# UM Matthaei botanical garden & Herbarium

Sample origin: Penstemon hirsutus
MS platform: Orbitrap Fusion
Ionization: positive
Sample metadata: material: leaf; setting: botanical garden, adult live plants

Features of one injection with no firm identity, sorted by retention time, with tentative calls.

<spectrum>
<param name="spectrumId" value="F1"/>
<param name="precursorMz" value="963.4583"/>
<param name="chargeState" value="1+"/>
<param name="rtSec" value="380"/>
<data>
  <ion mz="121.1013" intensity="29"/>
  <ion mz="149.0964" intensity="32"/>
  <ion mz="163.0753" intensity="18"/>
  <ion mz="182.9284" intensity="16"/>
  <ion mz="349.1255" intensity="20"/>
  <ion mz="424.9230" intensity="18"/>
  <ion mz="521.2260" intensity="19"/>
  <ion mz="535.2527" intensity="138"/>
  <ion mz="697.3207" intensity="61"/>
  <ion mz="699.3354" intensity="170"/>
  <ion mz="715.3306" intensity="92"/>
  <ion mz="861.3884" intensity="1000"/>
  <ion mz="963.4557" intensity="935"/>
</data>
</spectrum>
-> Best ion formula, uncertain: C47H72NaO19+. (p = 0.69).
Peak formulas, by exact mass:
697.3207 = C36H50NaO12+
963.4557 = C47H72NaO19+ precursor

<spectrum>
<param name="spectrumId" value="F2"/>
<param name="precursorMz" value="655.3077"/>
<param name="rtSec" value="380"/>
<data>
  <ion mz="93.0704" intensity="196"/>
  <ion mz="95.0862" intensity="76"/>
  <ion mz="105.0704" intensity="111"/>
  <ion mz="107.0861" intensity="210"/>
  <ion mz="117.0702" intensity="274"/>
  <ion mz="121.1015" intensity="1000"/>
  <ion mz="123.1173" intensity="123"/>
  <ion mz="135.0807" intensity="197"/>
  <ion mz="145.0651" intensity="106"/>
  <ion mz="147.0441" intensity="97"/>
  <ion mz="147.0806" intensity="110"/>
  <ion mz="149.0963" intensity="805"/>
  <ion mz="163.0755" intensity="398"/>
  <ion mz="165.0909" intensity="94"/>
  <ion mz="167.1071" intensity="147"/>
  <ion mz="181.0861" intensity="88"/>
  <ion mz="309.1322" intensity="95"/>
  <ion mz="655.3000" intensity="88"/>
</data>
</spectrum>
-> Low-mass fragments fit 123.1173 C9H15+, 117.0702 C9H9+, 107.0861 C8H11+, 105.0704 C8H9+, 95.0862 C7H11+, 93.0704 C7H9+. Tentative formulas, best first: C29H52O14P+ (100% of fragment height); C31H47N2O13+ (100% of fragment height); C43H43O6+ (100% of fragment height).

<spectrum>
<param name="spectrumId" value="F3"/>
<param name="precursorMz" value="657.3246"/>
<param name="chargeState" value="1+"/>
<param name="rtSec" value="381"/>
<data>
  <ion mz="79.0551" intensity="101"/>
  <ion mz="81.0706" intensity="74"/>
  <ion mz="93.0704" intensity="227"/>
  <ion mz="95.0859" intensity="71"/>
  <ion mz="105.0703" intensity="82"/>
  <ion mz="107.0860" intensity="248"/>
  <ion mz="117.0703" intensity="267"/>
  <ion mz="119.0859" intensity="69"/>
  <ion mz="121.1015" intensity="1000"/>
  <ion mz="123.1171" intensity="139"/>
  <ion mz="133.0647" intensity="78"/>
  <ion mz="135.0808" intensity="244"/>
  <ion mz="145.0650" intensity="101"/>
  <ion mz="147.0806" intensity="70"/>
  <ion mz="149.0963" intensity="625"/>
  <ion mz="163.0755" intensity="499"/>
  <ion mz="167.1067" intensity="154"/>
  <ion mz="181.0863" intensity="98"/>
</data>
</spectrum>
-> Best ion formula, uncertain: C36H49O11+. (p = 0.64).
Peak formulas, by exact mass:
79.0551 = C6H7+
81.0706 = C6H9+
93.0704 = C7H9+
95.0859 = C7H11+
105.0703 = C8H9+
107.0860 = C8H11+
117.0703 = C9H9+
119.0859 = C9H11+
123.1171 = C9H15+
133.0647 = C9H9O+
145.0650 = C10H9O+
181.0863 = C10H13O3+

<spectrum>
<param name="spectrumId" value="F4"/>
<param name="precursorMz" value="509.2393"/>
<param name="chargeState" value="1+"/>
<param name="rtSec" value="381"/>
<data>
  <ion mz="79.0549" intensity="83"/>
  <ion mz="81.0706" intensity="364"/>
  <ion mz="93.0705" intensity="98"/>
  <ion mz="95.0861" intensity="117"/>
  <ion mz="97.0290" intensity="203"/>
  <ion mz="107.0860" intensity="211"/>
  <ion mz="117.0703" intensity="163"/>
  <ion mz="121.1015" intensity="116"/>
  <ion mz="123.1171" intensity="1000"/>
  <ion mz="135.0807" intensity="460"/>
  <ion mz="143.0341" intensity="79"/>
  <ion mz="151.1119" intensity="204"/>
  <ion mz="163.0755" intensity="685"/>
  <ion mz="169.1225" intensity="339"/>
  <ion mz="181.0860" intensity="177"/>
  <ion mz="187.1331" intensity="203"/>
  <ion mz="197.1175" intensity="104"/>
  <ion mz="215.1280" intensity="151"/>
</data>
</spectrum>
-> Likely formula C26H36O10 ([M+H]+, ion C26H37O10+). (p = 0.86).
Peak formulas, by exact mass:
79.0549 = C6H7+
81.0706 = C6H9+
93.0705 = C7H9+
95.0861 = C7H11+
97.0290 = C5H5O2+
107.0860 = C8H11+
117.0703 = C9H9+
123.1171 = C9H15+
143.0341 = C6H7O4+
151.1119 = C10H15O+
169.1225 = C10H17O2+
181.0860 = C10H13O3+
187.1331 = C10H19O3+
197.1175 = C11H17O3+
215.1280 = C11H19O4+

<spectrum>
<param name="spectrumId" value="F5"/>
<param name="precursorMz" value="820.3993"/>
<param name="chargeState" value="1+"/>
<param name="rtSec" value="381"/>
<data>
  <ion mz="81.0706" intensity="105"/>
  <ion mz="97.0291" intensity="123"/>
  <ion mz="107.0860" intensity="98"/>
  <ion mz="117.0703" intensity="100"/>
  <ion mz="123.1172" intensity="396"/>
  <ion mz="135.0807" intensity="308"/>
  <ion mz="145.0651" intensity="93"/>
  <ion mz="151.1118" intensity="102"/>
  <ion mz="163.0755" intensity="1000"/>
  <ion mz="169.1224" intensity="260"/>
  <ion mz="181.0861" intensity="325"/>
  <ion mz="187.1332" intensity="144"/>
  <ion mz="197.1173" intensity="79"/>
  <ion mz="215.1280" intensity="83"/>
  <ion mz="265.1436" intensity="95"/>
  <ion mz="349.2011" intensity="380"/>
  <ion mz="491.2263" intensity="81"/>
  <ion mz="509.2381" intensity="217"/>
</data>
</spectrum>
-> Likely formula C38H58O18 ([M+NH4]+, ion C38H62NO18+). A better scan would help confirm this. (p = 0.82).
Peak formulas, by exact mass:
81.0706 = C6H9+
97.0291 = C5H5O2+
107.0860 = C8H11+
117.0703 = C9H9+
123.1172 = C9H15+
145.0651 = C10H9O+
151.1118 = C10H15O+
169.1224 = C10H17O2+
181.0861 = C10H13O3+
187.1332 = C10H19O3+
197.1173 = C11H17O3+
215.1280 = C11H19O4+
265.1436 = C15H21O4+
349.2011 = C20H29O5+
491.2263 = C26H35O9+
509.2381 = C26H37O10+

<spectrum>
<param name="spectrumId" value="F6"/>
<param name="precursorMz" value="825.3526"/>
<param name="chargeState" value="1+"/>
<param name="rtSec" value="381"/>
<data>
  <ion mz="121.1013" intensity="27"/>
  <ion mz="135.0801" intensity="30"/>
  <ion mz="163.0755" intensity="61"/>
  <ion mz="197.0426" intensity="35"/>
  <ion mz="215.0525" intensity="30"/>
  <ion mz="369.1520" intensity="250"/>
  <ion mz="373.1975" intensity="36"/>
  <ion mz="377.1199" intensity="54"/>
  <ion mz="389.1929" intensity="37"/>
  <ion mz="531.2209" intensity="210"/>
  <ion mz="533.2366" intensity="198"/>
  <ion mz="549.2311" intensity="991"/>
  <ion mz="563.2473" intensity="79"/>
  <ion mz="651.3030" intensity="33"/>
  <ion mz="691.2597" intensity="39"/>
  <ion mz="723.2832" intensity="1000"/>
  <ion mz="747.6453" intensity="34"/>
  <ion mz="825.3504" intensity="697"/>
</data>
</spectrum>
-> Likely formula C38H58O18 ([M+Na]+, ion C38H58NaO18+). (p = 0.80).
Peak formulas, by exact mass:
369.1520 = C16H26NaO8+
377.1199 = C17H22NaO8+
825.3504 = C38H58NaO18+ precursor

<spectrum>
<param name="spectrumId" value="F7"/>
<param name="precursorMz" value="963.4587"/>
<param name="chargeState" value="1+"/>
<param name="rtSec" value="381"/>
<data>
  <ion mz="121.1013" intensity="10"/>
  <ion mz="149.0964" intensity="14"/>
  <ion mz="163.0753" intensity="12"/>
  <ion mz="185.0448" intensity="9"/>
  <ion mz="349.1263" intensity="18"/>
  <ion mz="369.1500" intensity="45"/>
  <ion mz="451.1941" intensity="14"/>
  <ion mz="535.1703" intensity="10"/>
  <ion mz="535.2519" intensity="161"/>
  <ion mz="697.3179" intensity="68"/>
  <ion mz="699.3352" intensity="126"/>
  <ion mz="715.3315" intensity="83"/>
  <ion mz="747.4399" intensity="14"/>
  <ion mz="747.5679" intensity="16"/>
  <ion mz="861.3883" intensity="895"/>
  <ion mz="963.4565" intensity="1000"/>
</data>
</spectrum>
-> Best ion formula, uncertain: C47H72NaO19+. (p = 0.69).
Peak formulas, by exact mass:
369.1500 = C25H21O3+
697.3179 = C36H50NaO12+
963.4565 = C47H72NaO19+ precursor

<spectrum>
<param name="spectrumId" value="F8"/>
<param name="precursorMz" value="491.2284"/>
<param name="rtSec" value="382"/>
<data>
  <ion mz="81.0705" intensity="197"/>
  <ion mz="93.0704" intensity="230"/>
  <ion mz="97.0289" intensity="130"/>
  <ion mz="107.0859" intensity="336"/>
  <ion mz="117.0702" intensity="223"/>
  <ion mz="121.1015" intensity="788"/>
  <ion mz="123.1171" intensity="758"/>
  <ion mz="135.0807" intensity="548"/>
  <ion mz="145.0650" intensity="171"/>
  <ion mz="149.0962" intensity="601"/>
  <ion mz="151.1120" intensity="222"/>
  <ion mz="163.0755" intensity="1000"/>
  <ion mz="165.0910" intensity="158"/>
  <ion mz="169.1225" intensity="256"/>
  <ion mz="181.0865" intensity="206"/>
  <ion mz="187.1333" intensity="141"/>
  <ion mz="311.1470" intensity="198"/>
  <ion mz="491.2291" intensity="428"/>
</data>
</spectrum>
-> Best ion formula, uncertain: C26H35O9+. (p = 0.82).
Peak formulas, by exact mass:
81.0705 = C6H9+
93.0704 = C7H9+
97.0289 = C5H5O2+
107.0859 = C8H11+
117.0702 = C9H9+
123.1171 = C9H15+
145.0650 = C10H9O+
151.1120 = C10H15O+
169.1225 = C10H17O2+
181.0865 = C10H13O3+
187.1333 = C10H19O3+
491.2291 = C26H35O9+ precursor

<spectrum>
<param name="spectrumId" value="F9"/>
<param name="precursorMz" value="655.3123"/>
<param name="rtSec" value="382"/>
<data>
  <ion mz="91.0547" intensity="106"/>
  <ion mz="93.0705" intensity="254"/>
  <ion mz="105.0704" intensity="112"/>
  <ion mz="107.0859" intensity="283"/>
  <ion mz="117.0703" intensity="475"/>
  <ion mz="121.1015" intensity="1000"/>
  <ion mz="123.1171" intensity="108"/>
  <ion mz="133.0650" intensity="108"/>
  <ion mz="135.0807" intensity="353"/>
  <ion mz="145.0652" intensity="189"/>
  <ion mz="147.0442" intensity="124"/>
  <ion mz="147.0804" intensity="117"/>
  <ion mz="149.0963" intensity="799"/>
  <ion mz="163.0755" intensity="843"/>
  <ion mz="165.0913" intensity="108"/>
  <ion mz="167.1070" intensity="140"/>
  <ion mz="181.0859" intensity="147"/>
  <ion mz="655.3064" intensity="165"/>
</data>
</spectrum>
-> Best ion formula, uncertain: C36H47O11+. This ion alone may not settle the call. (p = 0.66).
Peak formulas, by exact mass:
91.0547 = C7H7+
93.0705 = C7H9+
105.0704 = C8H9+
107.0859 = C8H11+
117.0703 = C9H9+
123.1171 = C9H15+
133.0650 = C9H9O+
145.0652 = C10H9O+
147.0442 = C9H7O2+
181.0859 = C10H13O3+
655.3064 = C36H47O11+ precursor

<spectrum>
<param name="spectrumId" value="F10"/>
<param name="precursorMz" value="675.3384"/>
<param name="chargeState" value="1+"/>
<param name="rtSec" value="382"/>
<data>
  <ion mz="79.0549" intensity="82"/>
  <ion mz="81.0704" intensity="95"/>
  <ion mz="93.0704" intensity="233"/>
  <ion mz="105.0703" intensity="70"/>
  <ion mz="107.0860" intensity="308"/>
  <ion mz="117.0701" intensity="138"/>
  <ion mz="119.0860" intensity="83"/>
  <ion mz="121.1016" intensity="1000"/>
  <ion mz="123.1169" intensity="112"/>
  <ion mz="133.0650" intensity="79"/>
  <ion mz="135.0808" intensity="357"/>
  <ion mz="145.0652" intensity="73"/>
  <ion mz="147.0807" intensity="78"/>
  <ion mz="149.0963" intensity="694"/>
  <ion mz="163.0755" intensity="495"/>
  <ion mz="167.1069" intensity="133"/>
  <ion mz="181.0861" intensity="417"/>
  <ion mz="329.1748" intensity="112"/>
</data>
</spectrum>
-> Tentative formulas, best first: C36H51O12+ (100% of fragment height). Top candidate: [M+H]+ of C36H50O12. If C36H51O12+: assigned ions: 329.1748 C20H25O4+, 181.0861 C10H13O3+, 145.0652 C10H9O+, 133.0650 C9H9O+, 123.1169 C9H15+, 119.0860 C9H11+, 117.0701 C9H9+, 107.0860 C8H11+, 105.0703 C8H9+, 93.0704 C7H9+, 81.0704 C6H9+, 79.0549 C6H7+.

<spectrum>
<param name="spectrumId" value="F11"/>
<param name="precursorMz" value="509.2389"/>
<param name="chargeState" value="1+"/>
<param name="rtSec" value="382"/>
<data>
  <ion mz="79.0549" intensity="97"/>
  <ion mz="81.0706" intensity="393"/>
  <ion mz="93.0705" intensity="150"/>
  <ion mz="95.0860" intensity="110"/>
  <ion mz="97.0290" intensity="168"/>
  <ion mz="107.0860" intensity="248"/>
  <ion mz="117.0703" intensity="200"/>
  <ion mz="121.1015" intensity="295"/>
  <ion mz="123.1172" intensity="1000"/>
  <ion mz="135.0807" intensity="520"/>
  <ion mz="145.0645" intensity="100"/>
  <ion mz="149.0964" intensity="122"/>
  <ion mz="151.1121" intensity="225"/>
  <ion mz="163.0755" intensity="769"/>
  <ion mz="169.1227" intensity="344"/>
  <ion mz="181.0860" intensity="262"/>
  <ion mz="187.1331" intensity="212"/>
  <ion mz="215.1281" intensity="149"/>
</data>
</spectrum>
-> Likely formula C26H36O10 ([M+H]+, ion C26H37O10+). (p = 0.86).
Peak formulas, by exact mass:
79.0549 = C6H7+
81.0706 = C6H9+
93.0705 = C7H9+
95.0860 = C7H11+
97.0290 = C5H5O2+
107.0860 = C8H11+
117.0703 = C9H9+
123.1172 = C9H15+
145.0645 = C10H9O+
151.1121 = C10H15O+
169.1227 = C10H17O2+
181.0860 = C10H13O3+
187.1331 = C10H19O3+
215.1281 = C11H19O4+

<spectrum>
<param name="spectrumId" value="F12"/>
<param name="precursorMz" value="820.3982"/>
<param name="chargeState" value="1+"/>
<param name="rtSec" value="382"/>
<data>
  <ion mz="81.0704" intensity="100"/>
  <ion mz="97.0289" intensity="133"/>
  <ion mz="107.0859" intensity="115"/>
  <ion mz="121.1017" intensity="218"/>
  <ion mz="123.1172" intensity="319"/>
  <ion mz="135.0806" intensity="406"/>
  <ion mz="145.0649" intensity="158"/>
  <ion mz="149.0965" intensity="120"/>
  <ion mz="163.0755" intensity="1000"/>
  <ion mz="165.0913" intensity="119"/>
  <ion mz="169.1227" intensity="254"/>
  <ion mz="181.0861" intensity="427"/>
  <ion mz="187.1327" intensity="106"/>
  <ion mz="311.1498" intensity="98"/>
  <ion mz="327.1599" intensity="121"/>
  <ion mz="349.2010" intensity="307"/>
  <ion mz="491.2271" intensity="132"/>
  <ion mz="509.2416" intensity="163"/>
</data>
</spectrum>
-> Likely formula C38H58O18 ([M+NH4]+, ion C38H62NO18+). A better scan would help confirm this. (p = 0.73).
Peak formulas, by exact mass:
81.0704 = C6H9+
97.0289 = C5H5O2+
107.0859 = C8H11+
123.1172 = C9H15+
145.0649 = C10H9O+
169.1227 = C10H17O2+
181.0861 = C10H13O3+
187.1327 = C10H19O3+
311.1498 = C16H23O6+
327.1599 = C20H23O4+
349.2010 = C20H29O5+
491.2271 = C26H35O9+

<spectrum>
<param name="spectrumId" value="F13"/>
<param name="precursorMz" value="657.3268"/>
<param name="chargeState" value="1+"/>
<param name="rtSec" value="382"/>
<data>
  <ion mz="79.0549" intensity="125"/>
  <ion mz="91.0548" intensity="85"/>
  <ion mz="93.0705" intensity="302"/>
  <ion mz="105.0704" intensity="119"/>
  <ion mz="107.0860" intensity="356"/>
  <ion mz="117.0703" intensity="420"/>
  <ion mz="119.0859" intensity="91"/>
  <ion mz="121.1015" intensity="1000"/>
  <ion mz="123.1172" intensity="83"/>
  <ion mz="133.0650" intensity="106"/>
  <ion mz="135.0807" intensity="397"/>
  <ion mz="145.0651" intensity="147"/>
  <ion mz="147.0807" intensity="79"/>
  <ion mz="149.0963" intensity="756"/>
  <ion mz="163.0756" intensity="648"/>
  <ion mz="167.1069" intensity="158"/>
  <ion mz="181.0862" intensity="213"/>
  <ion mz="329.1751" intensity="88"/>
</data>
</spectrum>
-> Best ion formula, uncertain: C36H49O11+. (p = 0.64).
Peak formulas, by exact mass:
79.0549 = C6H7+
91.0548 = C7H7+
93.0705 = C7H9+
105.0704 = C8H9+
107.0860 = C8H11+
117.0703 = C9H9+
119.0859 = C9H11+
123.1172 = C9H15+
133.0650 = C9H9O+
145.0651 = C10H9O+
181.0862 = C10H13O3+
329.1751 = C20H25O4+

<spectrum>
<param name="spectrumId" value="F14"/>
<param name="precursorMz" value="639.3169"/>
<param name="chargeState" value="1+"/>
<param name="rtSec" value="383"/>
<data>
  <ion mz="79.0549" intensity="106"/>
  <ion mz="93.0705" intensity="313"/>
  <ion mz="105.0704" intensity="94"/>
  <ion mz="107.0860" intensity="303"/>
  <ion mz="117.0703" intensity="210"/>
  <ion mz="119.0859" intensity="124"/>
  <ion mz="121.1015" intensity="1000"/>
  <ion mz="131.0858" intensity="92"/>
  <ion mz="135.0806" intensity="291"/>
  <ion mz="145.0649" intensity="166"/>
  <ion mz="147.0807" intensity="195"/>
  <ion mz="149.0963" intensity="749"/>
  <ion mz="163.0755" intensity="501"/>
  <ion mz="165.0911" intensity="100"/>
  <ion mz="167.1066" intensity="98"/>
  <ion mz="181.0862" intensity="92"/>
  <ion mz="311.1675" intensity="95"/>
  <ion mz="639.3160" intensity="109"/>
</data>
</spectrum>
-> Tentative formulas, best first: C36H47O10+ (97% of fragment height); C24H51N2O17+ (100% of fragment height). Top candidate: [M+H]+ of C36H46O10. If C36H47O10+: main product ions: 181.0862 C10H13O3+, 145.0649 C10H9O+, 131.0858 C10H11+, 119.0859 C9H11+, 117.0703 C9H9+, 107.0860 C8H11+, 105.0704 C8H9+, 93.0705 C7H9+, 79.0549 C6H7+.

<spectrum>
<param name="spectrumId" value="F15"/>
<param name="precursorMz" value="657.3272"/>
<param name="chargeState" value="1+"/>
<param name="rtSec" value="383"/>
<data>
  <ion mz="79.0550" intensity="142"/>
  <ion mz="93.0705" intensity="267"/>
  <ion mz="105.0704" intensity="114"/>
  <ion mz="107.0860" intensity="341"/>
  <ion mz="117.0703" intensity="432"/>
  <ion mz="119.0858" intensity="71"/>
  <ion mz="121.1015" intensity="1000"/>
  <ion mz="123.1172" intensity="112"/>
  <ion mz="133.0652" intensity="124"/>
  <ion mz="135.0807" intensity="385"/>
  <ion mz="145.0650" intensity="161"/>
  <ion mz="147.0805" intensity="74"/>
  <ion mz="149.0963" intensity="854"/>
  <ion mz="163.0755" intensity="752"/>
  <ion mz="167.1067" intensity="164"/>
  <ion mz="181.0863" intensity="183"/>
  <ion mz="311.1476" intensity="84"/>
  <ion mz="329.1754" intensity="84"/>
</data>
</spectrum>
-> Best ion formula, uncertain: C36H49O11+. (p = 0.64).
Peak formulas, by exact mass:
79.0550 = C6H7+
93.0705 = C7H9+
105.0704 = C8H9+
107.0860 = C8H11+
117.0703 = C9H9+
119.0858 = C9H11+
123.1172 = C9H15+
133.0652 = C9H9O+
145.0650 = C10H9O+
181.0863 = C10H13O3+
329.1754 = C20H25O4+
